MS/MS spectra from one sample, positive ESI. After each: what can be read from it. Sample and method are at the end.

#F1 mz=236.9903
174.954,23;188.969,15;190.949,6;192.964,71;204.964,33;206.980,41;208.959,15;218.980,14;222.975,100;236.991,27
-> Likely inorganic or metal-containing ion. It comes off at 3.2 min.

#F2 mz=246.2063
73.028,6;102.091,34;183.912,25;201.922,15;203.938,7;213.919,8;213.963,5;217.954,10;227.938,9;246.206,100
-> C13H28NO3+; most likely C13H27NO3 as [M+H]+. No structure assigned. It comes off at 3.2 min.

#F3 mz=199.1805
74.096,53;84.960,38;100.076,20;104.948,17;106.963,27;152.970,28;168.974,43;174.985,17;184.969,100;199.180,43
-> Ion formula probably C11H23N2O+. Much of the strong signal is not assigned to this ion. It comes off at 3.2 min.

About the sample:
Organism or sample type: Mus musculus
Mass spectrometer: Q Exactive HF
Sample metadata: material: pancreatic islets
Study: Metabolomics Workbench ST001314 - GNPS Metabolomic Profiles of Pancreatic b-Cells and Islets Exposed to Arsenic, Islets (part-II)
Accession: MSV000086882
